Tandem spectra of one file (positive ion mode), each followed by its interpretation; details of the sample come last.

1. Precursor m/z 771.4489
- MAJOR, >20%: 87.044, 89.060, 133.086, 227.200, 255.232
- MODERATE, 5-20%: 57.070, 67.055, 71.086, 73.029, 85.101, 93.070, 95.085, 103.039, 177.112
By mass alone: 103.039 C4H7O3+, 95.085 C7H11+, 93.070 C7H9+, 89.060 C4H9O2+, 87.044 C4H7O2+, 85.101 C6H13+, 73.029 C3H5O2+, 71.086 C5H11+, 67.055 C5H7+, 57.070 C4H9+. Commonly read as 89.060 (polyethylene glycol unit), though other structures fit. RT = 436 s

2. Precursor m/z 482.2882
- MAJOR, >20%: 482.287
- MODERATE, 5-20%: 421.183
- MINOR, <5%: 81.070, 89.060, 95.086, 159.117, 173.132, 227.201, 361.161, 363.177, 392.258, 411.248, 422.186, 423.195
The ion is C27H41NNaO5+. This ion alone may not settle the call. RT = 300 s.
Assigned peaks: 482.287: C27H41NNaO5+ precursor | 392.258: C26H34NO2+ (loss of CH7NaO3) | 227.201: C14H27O2+ | 173.132: C13H17+ | 159.117: C12H15+ | 95.086: C7H11+ | 81.070: C6H9+

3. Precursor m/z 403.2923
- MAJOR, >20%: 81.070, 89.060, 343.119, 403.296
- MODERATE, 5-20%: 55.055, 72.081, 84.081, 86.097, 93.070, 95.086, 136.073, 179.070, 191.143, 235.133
Likely formula C22H40N2O3 ([M+Na]+, ion C22H40N2NaO3+). This ion alone may not settle the call. RT = 263 s.
Assigned peaks: 403.296: C22H40N2NaO3+ precursor | 235.133: C14H19O3+ (loss of C8H21N2Na) | 191.143: C13H19O+ | 179.070: C10H11O3+ | 136.073: C6H11NNaO+ | 95.086: C7H11+ | 93.070: C7H9+ | 86.097: C5H12N+ | 84.081: C5H10N+ | 81.070: C6H9+ | 72.081: C4H10N+ | 55.055: C4H7+

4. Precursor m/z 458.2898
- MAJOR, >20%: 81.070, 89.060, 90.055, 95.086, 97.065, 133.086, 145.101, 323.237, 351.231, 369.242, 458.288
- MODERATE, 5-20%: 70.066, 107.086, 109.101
Likely formula C27H39NO5 ([M+H]+, ion C27H40NO5+). Likely class: Steroids and steroid derivatives. RT = 280 s.
Chance of each structure for C27H39NO5 [M+H]+: CC(NC(=O)CCC(C)C1CCC2C3CCC4=CC(=O)CCC4(C)C3CC(=O)C12C)C(=O)O (in silico): 0.16 | CC(N)C(=O)OC1CCC2(C)C(CCC3C2CCC2(C)C(c4ccc(=O)oc4)CCC32O)C1: 0.03 | something else: 0.81
Assigned peaks: 458.288: C27H40NO5+ precursor | 369.242: C24H33O3+ (loss of C3H7NO2) | 351.231: C24H31O2+ (loss of C3H9NO3) | 323.237: C23H31O+ (loss of C4H9NO4) | 145.101: C11H13+ | 109.101: C8H13+ | 107.086: C8H11+ | 97.065: C6H9O+ | 95.086: C7H11+ | 90.055: C3H8NO2+ | 81.070: C6H9+ | 70.066: C4H8N+

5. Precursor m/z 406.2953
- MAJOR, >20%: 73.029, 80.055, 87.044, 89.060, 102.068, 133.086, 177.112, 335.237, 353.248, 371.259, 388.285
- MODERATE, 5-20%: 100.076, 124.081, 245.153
Ion formula probably C24H40NO4+. This ion alone may not settle the call. RT = 219 s.
Assigned peaks: 388.285: C24H38NO3+ (loss of H2O) | 371.259: C24H35O3+ (loss of H2O + NH3) | 353.248: C24H33O2+ (loss of 2 H2O + NH3) | 335.237: C24H31O+ (loss of H9NO3) | 245.153: C16H21O2+ (loss of C8H19NO2) | 100.076: C5H10NO+ | 87.044: C4H7O2+ | 73.029: C3H5O2+

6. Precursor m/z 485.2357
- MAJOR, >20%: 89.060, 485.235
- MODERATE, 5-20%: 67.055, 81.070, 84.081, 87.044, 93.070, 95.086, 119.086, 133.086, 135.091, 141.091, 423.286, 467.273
By mass alone: 141.091 C8H13O2+, 119.086 C9H11+, 95.086 C7H11+, 93.070 C7H9+, 89.060 C4H9O2+, 87.044 C4H7O2+, 84.081 C5H10N+, 81.070 C6H9+, 67.055 C5H7+. Commonly read as 89.060 (polyethylene glycol unit), 84.081 (lysine or pipecolate immonium), though other structures fit. RT = 292 s

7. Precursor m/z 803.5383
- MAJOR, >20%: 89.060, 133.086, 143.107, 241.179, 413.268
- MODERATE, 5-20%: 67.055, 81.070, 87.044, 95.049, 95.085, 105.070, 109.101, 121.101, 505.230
Ion formula probably C48H76NaO8+. This ion alone may not settle the call. RT = 315 s.
Assigned peaks: 241.179: C14H25O3+ | 143.107: C8H15O2+ | 121.101: C9H13+ | 109.101: C8H13+ | 105.070: C8H9+ | 95.085: C7H11+ | 95.049: C6H7O+ | 87.044: C4H7O2+ | 81.070: C6H9+ | 67.055: C5H7+

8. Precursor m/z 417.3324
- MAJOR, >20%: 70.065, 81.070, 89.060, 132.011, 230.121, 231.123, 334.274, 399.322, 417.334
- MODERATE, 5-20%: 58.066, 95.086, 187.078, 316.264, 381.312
Neutral losses: H2O to 399.322, 2 H2O to 381.312. By mass alone: 95.086 C7H11+, 89.060 C4H9O2+, 81.070 C6H9+, 70.065 C4H8N+, 58.066 C3H8N+. Commonly read as 89.060 (polyethylene glycol unit), 70.065 (proline immonium), though other structures fit. RT = 275 s

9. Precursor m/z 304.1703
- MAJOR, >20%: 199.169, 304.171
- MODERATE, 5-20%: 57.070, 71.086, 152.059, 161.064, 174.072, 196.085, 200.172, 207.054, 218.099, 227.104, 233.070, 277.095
By mass alone: 71.086 C5H11+, 57.070 C4H9+. RT = 357 s

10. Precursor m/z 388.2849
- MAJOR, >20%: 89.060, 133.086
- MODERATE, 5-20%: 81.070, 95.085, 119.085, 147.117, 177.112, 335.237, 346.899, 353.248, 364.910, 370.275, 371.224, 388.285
Ion formula probably C24H38NO3+. RT = 267 s.
Assigned peaks: 388.285: C24H38NO3+ precursor | 370.275: C24H36NO2+ (loss of H2O) | 353.248: C24H33O2+ (loss of H2O + NH3) | 335.237: C24H31O+ (loss of 2 H2O + NH3) | 147.117: C11H15+ | 119.085: C9H11+ | 95.085: C7H11+ | 81.070: C6H9+

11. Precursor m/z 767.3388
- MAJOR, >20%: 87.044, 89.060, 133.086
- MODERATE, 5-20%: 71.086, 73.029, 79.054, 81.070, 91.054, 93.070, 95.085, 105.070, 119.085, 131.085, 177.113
By mass alone: 131.085 C10H11+, 119.085 C9H11+, 105.070 C8H9+, 95.085 C7H11+, 93.070 C7H9+, 91.054 C7H7+, 89.060 C4H9O2+, 87.044 C4H7O2+, 81.070 C6H9+, 79.054 C6H7+, 73.029 C3H5O2+, 71.086 C5H11+. Commonly read as 89.060 (polyethylene glycol unit), though other structures fit. RT = 377 s

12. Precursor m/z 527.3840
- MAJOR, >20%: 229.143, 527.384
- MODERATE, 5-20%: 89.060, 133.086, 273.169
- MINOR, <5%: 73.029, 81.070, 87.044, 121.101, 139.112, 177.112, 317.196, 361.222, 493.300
By mass alone: 89.060 C4H9O2+. Commonly read as 89.060 (polyethylene glycol unit), though other structures fit. RT = 256 s

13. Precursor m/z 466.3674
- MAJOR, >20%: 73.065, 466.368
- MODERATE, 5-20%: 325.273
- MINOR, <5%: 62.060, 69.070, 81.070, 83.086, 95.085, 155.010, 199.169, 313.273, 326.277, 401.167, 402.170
By mass alone: 95.085 C7H11+, 83.086 C6H11+, 81.070 C6H9+, 73.065 C4H9O+, 69.070 C5H9+, 62.060 C2H8NO+. RT = 361 s

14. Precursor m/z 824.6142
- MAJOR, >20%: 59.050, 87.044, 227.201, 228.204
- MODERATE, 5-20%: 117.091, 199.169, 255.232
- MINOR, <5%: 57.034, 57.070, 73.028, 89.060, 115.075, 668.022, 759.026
By mass alone: 117.091 C6H13O2+, 87.044 C4H7O2+, 59.050 C3H7O+. RT = 558 s

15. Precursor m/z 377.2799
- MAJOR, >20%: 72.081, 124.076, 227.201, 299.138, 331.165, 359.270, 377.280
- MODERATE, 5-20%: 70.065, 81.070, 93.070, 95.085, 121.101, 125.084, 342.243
Ion formula probably C22H37N2O3+. RT = 267 s.
Chance of each structure for C22H36N2O3 [M+H]+: CC(=NO)C1CCC2C3CCC4CC(=NO)CCC4(C)C3C(C)(O)CC12C: 0.15 | something else: 0.85
Assigned peaks: 377.280: C22H37N2O3+ precursor | 359.270: C22H35N2O2+ (loss of H2O) | 342.243: C22H32NO2+ (loss of H2O + NH3) | 227.201: C14H27O2+ (loss of C8H10N2O) | 124.076: C7H10NO+ | 121.101: C9H13+ | 95.085: C7H11+ | 93.070: C7H9+ | 81.070: C6H9+ | 72.081: C4H10N+ | 70.065: C4H8N+

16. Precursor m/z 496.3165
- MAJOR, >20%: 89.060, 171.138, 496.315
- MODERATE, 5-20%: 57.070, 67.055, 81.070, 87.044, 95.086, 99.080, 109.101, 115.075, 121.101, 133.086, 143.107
By mass alone: 171.138 C10H19O2+, 143.107 C8H15O2+, 121.101 C9H13+, 115.075 C6H11O2+, 109.101 C8H13+, 99.080 C6H11O+, 95.086 C7H11+, 89.060 C4H9O2+, 87.044 C4H7O2+, 81.070 C6H9+, 67.055 C5H7+, 57.070 C4H9+. Commonly read as 89.060 (polyethylene glycol unit), though other structures fit. RT = 288 s

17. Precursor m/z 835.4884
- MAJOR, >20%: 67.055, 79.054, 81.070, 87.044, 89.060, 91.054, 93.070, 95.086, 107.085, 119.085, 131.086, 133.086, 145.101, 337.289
By mass alone: 145.101 C11H13+, 131.086 C10H11+, 119.085 C9H11+, 107.085 C8H11+, 95.086 C7H11+, 93.070 C7H9+, 91.054 C7H7+, 89.060 C4H9O2+, 87.044 C4H7O2+, 81.070 C6H9+, 79.054 C6H7+, 67.055 C5H7+. Commonly read as 91.054 (benzyl or tropylium), 89.060 (polyethylene glycol unit), though other structures fit. RT = 444 s

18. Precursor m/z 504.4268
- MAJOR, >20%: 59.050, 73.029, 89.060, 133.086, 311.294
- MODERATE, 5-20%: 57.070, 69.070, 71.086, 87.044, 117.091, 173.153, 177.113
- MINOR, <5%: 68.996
Ranked ion formulas (unconfirmed): C28H58NO6+ (96% of fragment height). Assuming C28H58NO6+: main product ions: 311.294 C20H39O2+, 173.153 C10H21O2+, 117.091 C6H13O2+, 87.044 C4H7O2+, 73.029 C3H5O2+, 71.086 C5H11+, 69.070 C5H9+, 59.050 C3H7O+, 57.070 C4H9+. RT = 522 s

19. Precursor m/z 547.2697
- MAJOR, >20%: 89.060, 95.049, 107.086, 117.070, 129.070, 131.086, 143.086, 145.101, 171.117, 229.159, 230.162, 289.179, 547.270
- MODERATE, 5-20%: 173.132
By mass alone: 173.132 C13H17+, 171.117 C13H15+, 145.101 C11H13+, 143.086 C11H11+, 131.086 C10H11+, 129.070 C10H9+, 117.070 C9H9+, 107.086 C8H11+, 95.049 C6H7O+, 89.060 C4H9O2+. Commonly read as 89.060 (polyethylene glycol unit), though other structures fit. Ranked ion formulas (unconfirmed): C21H43N2O14+ (96% of fragment height). RT = 319 s

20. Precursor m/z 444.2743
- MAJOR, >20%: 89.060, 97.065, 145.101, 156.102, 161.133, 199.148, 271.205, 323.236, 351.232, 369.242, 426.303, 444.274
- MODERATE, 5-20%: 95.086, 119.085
Likely formula C26H37NO5 ([M+H]+, ion C26H38NO5+). Likely class: Steroids and steroid derivatives. RT = 269 s.
Chance of each structure for C26H37NO5 [M+H]+: CC(CCC(=O)NCC(=O)O)C1CCC2C3CCC4=CC(=O)CCC4(C)C3CC(=O)C12C (in silico): 0.17 | something else: 0.83
Assigned peaks: 444.274: C26H38NO5+ precursor | 369.242: C24H33O3+ (loss of C2H5NO2) | 351.232: C24H31O2+ (loss of C2H7NO3) | 323.236: C23H31O+ (loss of C3H7NO4) | 271.205: C19H27O+ (loss of C7H11NO4) | 199.148: C15H19+ | 161.133: C12H17+ | 156.102: C8H14NO2+ | 145.101: C11H13+ | 119.085: C9H11+ | 97.065: C6H9O+ | 95.086: C7H11+

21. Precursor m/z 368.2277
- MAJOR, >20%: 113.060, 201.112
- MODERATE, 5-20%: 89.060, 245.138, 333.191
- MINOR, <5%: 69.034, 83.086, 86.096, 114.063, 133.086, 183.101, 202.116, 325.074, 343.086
Likely formula C16H30O8 ([M+NH4]+, ion C16H34NO8+). A better scan would help confirm this. RT = 205 s.
Chance of each structure for C16H30O8 [M+NH4]+: O=C(O)CCCCCCC(=O)OCCOCCOCCOCCO: 0.39 | O=C(CCCCCCC(=O)OCCOCCO)OCCOCCO (in silico): 0.04 | something else: 0.57
Assigned peaks: 333.191: C16H29O7+ (loss of H2O + NH3) | 201.112: C10H17O4+ (loss of C6H17NO4) | 183.101: C10H15O3+ (loss of C6H19NO5) | 113.060: C6H9O2+ | 89.060: C4H9O2+ | 83.086: C6H11+

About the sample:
Source: Homo sapiens
Mass spectrometer: Q Exactive
Study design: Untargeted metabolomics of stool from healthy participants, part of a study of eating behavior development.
Extract: ethanol-water (9:1)
Clinical group: healthy
Material: stool
Method: C18 RP-UHPLC, Q Exactive, positive mode
Dataset: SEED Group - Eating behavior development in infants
Tags: Metabolomics
Accession: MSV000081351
